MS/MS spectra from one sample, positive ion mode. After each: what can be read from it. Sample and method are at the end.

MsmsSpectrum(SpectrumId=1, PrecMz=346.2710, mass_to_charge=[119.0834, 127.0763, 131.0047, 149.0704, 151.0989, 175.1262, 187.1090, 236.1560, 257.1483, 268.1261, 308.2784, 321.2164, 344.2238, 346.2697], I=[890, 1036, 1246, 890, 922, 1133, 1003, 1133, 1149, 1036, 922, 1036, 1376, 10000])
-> The ion is C20H37NNaO2+. Another ion of the same compound would help confirm this. RT 614 s.

MsmsSpectrum(SpectrumId=2, PrecMz=283.2623, mass_to_charge=[93.0696, 95.0858, 97.0648, 107.0844, 109.1002, 111.0801, 121.1002, 125.0953, 135.1159, 139.1110, 149.1318, 150.1353, 163.1471, 177.1640], I=[2725, 3530, 4644, 6753, 3794, 5942, 9224, 2844, 10000, 4802, 6802, 2152, 4714, 5093], ion=["C7H9+", "C7H11+", "C6H9O+", "C8H11+", "C8H13+", "C7H11O+", "C9H13+", "C8H13O+", "C10H15+", "C9H15O+", "C11H17+", "", "", ""])
-> C18H35O2+; most likely C18H34O2 as [M+H]+. No structure assigned. Likely class: Fatty Acyls. RT 615 s.

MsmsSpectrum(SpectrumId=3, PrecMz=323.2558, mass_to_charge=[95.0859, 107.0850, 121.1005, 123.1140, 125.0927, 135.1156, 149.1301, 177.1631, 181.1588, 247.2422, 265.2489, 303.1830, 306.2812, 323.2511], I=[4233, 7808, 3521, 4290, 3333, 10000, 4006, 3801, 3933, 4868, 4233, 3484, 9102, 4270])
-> The ion is C20H35O3+. This scan alone may not settle the call. Some main peaks are unassigned, so the spectrum may be mixed. RT 616 s.

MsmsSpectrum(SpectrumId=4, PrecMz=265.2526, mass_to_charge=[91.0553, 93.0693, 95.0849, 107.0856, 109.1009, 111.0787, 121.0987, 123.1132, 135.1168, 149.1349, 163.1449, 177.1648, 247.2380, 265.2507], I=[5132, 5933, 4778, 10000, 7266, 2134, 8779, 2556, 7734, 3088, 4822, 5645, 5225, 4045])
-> Ion formula probably C18H33O+. This scan alone may not settle the call. Some main peaks are unassigned, so the spectrum may be mixed. RT 616 s.

MsmsSpectrum(SpectrumId=5, PrecMz=353.2682, mass_to_charge=[93.0689, 105.0685, 107.0844, 117.0682, 119.0844, 121.1002, 131.0848, 135.1148, 145.0991, 149.1309, 161.1313, 163.1463, 173.1324, 261.2210], I=[4844, 5610, 7593, 4856, 5488, 6650, 6895, 10000, 4934, 9512, 4243, 4844, 4087, 9443], ion=["C7H9+", "C8H9+", "C8H11+", "", "C9H11+", "C9H13+", "C10H11+", "", "", "C11H17+", "C12H17+", "", "C13H17+", "C18H29O+ (loss of C3H8O3)"])
-> The ion is C21H37O4+. Likely class: Fatty Acyls. RT 621 s.

MsmsSpectrum(SpectrumId=6, PrecMz=375.2498, mass_to_charge=[107.0849, 133.1001, 145.1011, 159.1152, 161.1316, 199.1472, 201.1634, 213.1620, 215.1792, 261.1829, 309.2568, 310.2607, 337.2512, 355.2615], I=[3044, 2515, 3428, 2761, 3381, 2878, 4260, 3052, 9409, 2737, 10000, 2954, 3354, 5020], ion=["C8H11+", "C10H13+", "C11H13+", "C12H15+", "C12H17+", "C15H19+", "C15H21+", "", "C16H23+", "C17H25O2+", "", "", "", ""])
-> Ion formula probably C21H36NaO4+. Another ion of the same compound would help confirm this. RT 626 s.

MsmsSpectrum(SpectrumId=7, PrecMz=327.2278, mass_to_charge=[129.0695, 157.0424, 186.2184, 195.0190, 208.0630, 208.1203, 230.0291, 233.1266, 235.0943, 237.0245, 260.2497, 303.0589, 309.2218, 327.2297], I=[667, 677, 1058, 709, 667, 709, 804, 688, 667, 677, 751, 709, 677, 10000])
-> Ion formula probably C20H32NaO2+. This scan alone may not settle the call. RT 630 s.

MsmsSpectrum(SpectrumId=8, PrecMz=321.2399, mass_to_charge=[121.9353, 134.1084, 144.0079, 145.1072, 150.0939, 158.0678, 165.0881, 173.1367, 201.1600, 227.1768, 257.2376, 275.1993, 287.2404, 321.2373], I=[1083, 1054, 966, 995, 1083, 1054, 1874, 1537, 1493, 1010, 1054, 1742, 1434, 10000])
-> Ion formula probably C18H34NaO3+. Another ion of the same compound would help confirm this. RT 637 s.

MsmsSpectrum(SpectrumId=9, PrecMz=299.2577, mass_to_charge=[95.0851, 105.0693, 107.0844, 109.1003, 119.0849, 121.0973, 123.1154, 133.0994, 141.1275, 142.1267, 147.1155, 169.1592, 245.2245, 263.2376], I=[6025, 3291, 3838, 6802, 3291, 2429, 6089, 3145, 10000, 2734, 4133, 3323, 3943, 2922], ion=["C7H11+", "C8H9+", "C8H11+", "C8H13+", "C9H11+", "", "C9H15+", "", "C9H17O+", "", "C11H15+", "", "C18H29+ (loss of 3 H2O)", ""])
-> Tentatively 10-Oxooctadecanoic acid, CCCCCCCCC(=O)CCCCCCCCC(=O)O (C18H34O3, [M+H]+). Likely class: Fatty Acyls. RT 637 s.
Candidates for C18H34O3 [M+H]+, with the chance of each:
60% 10-Oxooctadecanoic acid, CCCCCCCCC(=O)CCCCCCCCC(=O)O
40% something else

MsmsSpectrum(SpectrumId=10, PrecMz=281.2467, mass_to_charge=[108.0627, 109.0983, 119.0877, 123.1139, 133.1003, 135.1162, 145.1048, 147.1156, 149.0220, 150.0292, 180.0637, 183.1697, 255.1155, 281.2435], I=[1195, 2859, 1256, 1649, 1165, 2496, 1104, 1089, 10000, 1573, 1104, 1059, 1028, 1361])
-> Ion formula probably C18H33O2+. Some main peaks are unassigned, so the spectrum may be mixed. RT 637 s.

MsmsSpectrum(SpectrumId=11, PrecMz=431.3505, mass_to_charge=[105.0705, 149.1304, 151.0743, 152.0762, 165.0908, 177.0874, 189.0928, 191.1051, 199.1435, 203.1040, 205.1168, 217.1214, 221.1161, 231.1353], I=[679, 444, 10000, 1155, 763, 439, 559, 475, 564, 1243, 517, 1118, 1108, 1019], ion=["", "", "C9H11O2+", "", "C10H13O2+", "", "", "C12H15O2+", "", "", "", "C14H17O2+", "C13H17O3+", ""])
-> Ion formula probably C28H47O3+. RT 648 s.

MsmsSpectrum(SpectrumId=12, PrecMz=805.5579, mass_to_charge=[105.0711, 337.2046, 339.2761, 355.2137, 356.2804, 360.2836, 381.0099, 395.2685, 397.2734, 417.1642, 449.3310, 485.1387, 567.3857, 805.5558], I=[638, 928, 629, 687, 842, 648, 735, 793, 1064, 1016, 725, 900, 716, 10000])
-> Ion formula probably C48H78NaO8+. Another ion of the same compound would help confirm this. RT 656 s.

MsmsSpectrum(SpectrumId=13, PrecMz=783.5757, mass_to_charge=[195.1385, 215.1767, 235.1687, 337.2037, 339.2702, 355.2625, 356.2650, 357.2781, 358.2819, 373.2741, 374.2758, 377.2693, 729.5390, 730.5526], I=[791, 830, 661, 721, 801, 10000, 3018, 9365, 2292, 4111, 1628, 707, 1473, 949], ion=["", "", "C15H23O2+", "", "", "C24H35O2+", "", "C24H37O2+", "", "", "", "", "C48H73O5+ (loss of 3 H2O)", ""])
-> C48H79O8+; most likely C48H78O8 as [M+H]+. No structure assigned. This scan alone may not settle the call. RT 658 s.
Candidates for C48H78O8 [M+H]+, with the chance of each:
22% CC(CCC(=O)OC1CCC2(C)C(C1)CC(O)C1C2CC(O)C2(C)C(C(C)CCC(=O)O)CCC12)C1CCC2C3CCC4CC(O)CCC4(C)C3CC(O)C12C
3% CC(CCC(=O)O)C1CCC2C3C(O)CC4CC(OC(=O)CCC(C)C5CCC6C7C(O)CC8CC(O)CCC8(C)C7CC(O)C56C)CCC4(C)C3CCC12C
3% CC(CCC(=O)OC1CCC2(C)C(C1)CC(O)C1C2CC(O)C2(C)C(C(C)CCC(=O)O)CCC12)C1CCC2C3C(O)CC4CC(O)CCC4(C)C3CCC12C
72% something else

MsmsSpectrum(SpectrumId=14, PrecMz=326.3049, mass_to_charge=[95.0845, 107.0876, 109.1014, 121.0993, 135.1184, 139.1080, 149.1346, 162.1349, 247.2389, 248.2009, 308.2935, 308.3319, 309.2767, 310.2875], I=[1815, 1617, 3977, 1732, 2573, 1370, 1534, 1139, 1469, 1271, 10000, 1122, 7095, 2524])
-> The ion is C20H40NO2+. RT 661 s.

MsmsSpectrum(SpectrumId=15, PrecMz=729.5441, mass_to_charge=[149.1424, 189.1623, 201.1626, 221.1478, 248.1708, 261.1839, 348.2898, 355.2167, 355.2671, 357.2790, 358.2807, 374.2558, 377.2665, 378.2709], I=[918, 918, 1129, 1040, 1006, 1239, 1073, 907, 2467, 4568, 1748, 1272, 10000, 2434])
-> Ion formula probably C48H73O5+. Another ion of the same compound would help confirm this. RT 662 s.

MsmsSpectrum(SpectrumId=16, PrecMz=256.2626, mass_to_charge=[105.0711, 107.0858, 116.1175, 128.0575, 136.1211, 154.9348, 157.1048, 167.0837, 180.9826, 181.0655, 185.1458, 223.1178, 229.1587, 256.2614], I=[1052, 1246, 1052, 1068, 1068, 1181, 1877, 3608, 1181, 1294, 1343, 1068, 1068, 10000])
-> Ion formula probably C16H34NO+. This scan alone may not settle the call. Some main peaks are unassigned, so the spectrum may be mixed. RT 680 s.

MsmsSpectrum(SpectrumId=17, PrecMz=679.4180, mass_to_charge=[165.0553, 211.1459, 229.1538, 412.2103, 437.3327, 489.3338, 519.3425, 559.3717, 619.3942, 619.4847, 620.4023, 621.4096, 622.4019, 679.4188], I=[295, 213, 198, 167, 198, 317, 370, 213, 3420, 307, 886, 310, 181, 10000], ion=["", "", "", "", "", "", "", "C35H52NaO4+", "C37H56NaO6+ (loss of C2H4O2)", "", "", "", "", "C39H60NaO8+ precursor"])
-> Ion formula probably C39H60NaO8+. RT 681 s.

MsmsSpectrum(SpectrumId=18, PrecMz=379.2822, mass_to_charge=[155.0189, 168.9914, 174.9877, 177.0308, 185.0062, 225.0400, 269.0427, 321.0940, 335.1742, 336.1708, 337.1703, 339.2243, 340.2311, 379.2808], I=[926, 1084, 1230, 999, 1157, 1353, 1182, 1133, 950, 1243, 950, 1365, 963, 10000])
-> Ion formula probably C23H39O4+. This scan alone may not settle the call. RT 707 s.

MsmsSpectrum(SpectrumId=19, PrecMz=281.2462, mass_to_charge=[91.0528, 95.0854, 105.0691, 107.0840, 109.0999, 119.0849, 121.1012, 133.1008, 135.1158, 147.1167, 149.0225, 149.1327, 161.1313, 175.1467], I=[4587, 9204, 6963, 5522, 7661, 6045, 5376, 8252, 5938, 10000, 5078, 3989, 5938, 5215], ion=["C7H7+", "C7H11+", "C8H9+", "C8H11+", "C8H13+", "C9H11+", "C9H13+", "C10H13+", "C10H15+", "C11H15+", "", "C11H17+", "", ""])
-> The ion is C18H33O2+. This scan alone may not settle the call. RT 708 s.

MsmsSpectrum(SpectrumId=20, PrecMz=679.4182, mass_to_charge=[203.1437, 211.1469, 325.2089, 351.2511, 379.2865, 519.3453, 520.3498, 559.3748, 579.3638, 619.3956, 620.3985, 621.4051, 677.4107, 679.4161], I=[215, 500, 415, 324, 323, 1209, 447, 529, 515, 3572, 1401, 457, 206, 10000], ion=["", "C16H19+", "", "C21H35O4+", "", "C34H47O4+", "", "", "", "", "", "", "", ""])
-> Ion formula probably C39H60NaO8+. RT 712 s.

MsmsSpectrum(SpectrumId=21, PrecMz=701.4016, mass_to_charge=[131.0451, 189.0980, 245.1501, 321.2241, 435.3246, 459.3178, 519.3391, 520.3490, 579.3677, 580.3683, 581.3548, 641.3836, 642.3896, 701.4020], I=[318, 258, 439, 284, 295, 341, 2411, 439, 327, 450, 301, 2610, 1187, 10000], ion=["", "", "C14H22NaO2+", "C16H33O6+", "C30H43O2+", "", "", "C32H49NaO4+•", "C36H51O6+", "C34H53NaO6+•", "C37H50NaO4+", "C41H53O6+ (loss of H5NaO2)", "", "C41H58NaO8+ precursor"])
-> Ion formula probably C41H58NaO8+. RT 714 s.
Candidates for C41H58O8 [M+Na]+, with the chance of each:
11% CC(=O)OC1CC2C(C)(C)C(OC(=O)C=Cc3ccccc3)CCC2(C)C2CCC34CC3(CCC4C3CC(C(O)C(C)(C)O)OC3O)C12C
5% CC(=O)OC1CC2C(C)(C)C(OC(=O)c3ccccc3)CC(OC(C)=O)C2(C)C2CCC3(C)C(=CCC3C3CCC(O)C(C)(C)OC3)C12C (in silico)
84% something else

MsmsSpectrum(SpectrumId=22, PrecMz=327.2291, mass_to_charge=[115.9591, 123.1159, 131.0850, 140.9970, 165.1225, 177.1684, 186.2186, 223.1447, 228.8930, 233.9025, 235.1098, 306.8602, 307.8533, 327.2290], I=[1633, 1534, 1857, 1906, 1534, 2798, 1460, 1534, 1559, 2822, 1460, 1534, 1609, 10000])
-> Ion formula probably C20H32NaO2+. Some main peaks are unassigned, so the spectrum may be mixed. RT 728 s.

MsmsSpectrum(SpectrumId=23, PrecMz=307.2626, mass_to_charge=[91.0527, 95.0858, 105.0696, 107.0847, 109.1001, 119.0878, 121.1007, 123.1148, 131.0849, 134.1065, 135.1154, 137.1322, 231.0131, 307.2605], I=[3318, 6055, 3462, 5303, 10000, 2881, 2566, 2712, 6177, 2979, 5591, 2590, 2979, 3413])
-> The ion is C20H35O2+. Some main peaks are unassigned, so the spectrum may be mixed. RT 729 s.

MsmsSpectrum(SpectrumId=24, PrecMz=282.2200, mass_to_charge=[62.0682, 106.0653, 107.0854, 116.8426, 122.0299, 133.0907, 134.0955, 135.0983, 135.1181, 149.0232, 210.1259, 210.9257, 211.1338, 282.2206], I=[348, 485, 353, 348, 515, 461, 10000, 726, 417, 603, 1201, 480, 1255, 9009], ion=["", "C7H8N+", "", "", "", "", "C9H12N+", "", "", "", "C15H16N+ (loss of C5H12)", "", "C15H17N+•", "C20H28N+ precursor"])
-> Tentatively DBDPA, CC(C)(C)c1ccc(Nc2ccc(C(C)(C)C)cc2)cc1 or a related isomer (C20H27N, [M+H]+). RT 733 s.
Candidates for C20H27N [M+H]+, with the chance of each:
47% DBDPA, CC(C)(C)c1ccc(Nc2ccc(C(C)(C)C)cc2)cc1
6% N-phenyl-4-(2,4,4-trimethylpentan-2-yl)aniline, CC(C)(C)CC(C)(C)c1ccc(Nc2ccccc2)cc1
47% something else

MsmsSpectrum(SpectrumId=25, PrecMz=283.2627, mass_to_charge=[91.0540, 93.0701, 95.0868, 97.0675, 107.0854, 109.1017, 121.0999, 134.0949, 135.1166, 137.1315, 139.1109, 149.1310, 153.1251, 163.1471], I=[2406, 2004, 2224, 2065, 4204, 2783, 2260, 2078, 10000, 2224, 2637, 4775, 2151, 3232], ion=["C7H7+", "C7H9+", "", "", "C8H11+", "", "C9H13+", "", "C10H15+", "C10H17+", "C9H15O+", "C11H17+", "", ""])
-> The ion is C18H35O2+. This scan alone may not settle the call. RT 750 s.

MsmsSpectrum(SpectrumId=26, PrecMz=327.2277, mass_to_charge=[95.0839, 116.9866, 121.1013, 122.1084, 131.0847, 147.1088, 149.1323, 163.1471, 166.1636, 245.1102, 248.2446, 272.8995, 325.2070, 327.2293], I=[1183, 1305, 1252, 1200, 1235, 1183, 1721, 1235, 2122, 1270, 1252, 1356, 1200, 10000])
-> Ion formula probably C20H32NaO2+. This scan alone may not settle the call. Some main peaks are unassigned, so the spectrum may be mixed. RT 752 s.

MsmsSpectrum(SpectrumId=27, PrecMz=601.4203, mass_to_charge=[119.0850, 140.0672, 157.1024, 159.1161, 163.1113, 165.0908, 181.1207, 203.1403, 221.1529, 247.1663, 287.1983, 299.2012, 340.2403, 440.2890], I=[2096, 1821, 1908, 2520, 2896, 4905, 2559, 1970, 10000, 1837, 1986, 2174, 2778, 2183], ion=["C9H11+", "", "", "C12H15+", "C11H15O+", "C10H13O2+", "C11H17O2+", "", "C14H21O2+", "", "C19H27O2+", "", "", "C28H40O4+•"])
-> Ion formula probably C40H57O4+. RT 760 s.

MsmsSpectrum(SpectrumId=28, PrecMz=459.3457, mass_to_charge=[149.0961, 149.1365, 163.1114, 165.0900, 166.0932, 177.0898, 177.1755, 191.1059, 203.1055, 205.1215, 213.1298, 413.3436, 414.3481, 441.3375], I=[826, 410, 712, 10000, 1525, 472, 475, 698, 456, 1328, 652, 938, 406, 751], ion=["C10H13O+", "", "C11H15O+", "C10H13O2+", "", "C11H13O2+", "", "C12H15O2+", "C13H15O2+", "C13H17O2+", "", "", "", ""])
-> C29H47O4+; most likely C29H46O4 as [M+H]+. No structure assigned. Likely class: Prenol lipids. RT 760 s.
Candidates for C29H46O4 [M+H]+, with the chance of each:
13% CC(=CCCC(C)CCCC(C)CCCC1(C)CCc2c(C)c(O)c(C)c(C)c2O1)C(=O)O (in silico)
10% Cc1c(C)c2c(c(C=O)c1O)CCC(C)(C(=O)CCC(C)CCCC(C)CCCC(C)C)O2
77% something else

MsmsSpectrum(SpectrumId=29, PrecMz=433.3664, mass_to_charge=[91.0595, 111.9961, 150.0707, 151.0751, 152.0784, 159.1143, 170.9936, 173.0081, 175.0738, 177.0900, 191.1056, 205.1184, 205.1360, 371.2531], I=[432, 414, 620, 10000, 1400, 408, 668, 1040, 562, 479, 1218, 928, 579, 425], ion=["", "", "", "C9H11O2+", "", "", "", "", "C11H11O2+", "C11H13O2+", "C12H15O2+", "", "", ""])
-> C28H49O3+; most likely C28H48O3 as [M+H]+. No structure assigned. Likely class: Prenol lipids. RT 773 s.
Candidates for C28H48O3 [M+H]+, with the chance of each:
23% 13'-Hydroxy-gamma-tocopherol, Cc1c(O)cc2c(c1C)OC(C)(CCCC(C)CCCC(C)CCCC(C)CO)CC2
3% Cc1c(C)c2c(c(C)c1O)CCC(C)(OCCC(C)CCCC(C)CCCC(C)C)O2
74% something else

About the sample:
Organisms in the study include: Homo sapiens, Rattus norvegicus
MS platform: maXis
Preparation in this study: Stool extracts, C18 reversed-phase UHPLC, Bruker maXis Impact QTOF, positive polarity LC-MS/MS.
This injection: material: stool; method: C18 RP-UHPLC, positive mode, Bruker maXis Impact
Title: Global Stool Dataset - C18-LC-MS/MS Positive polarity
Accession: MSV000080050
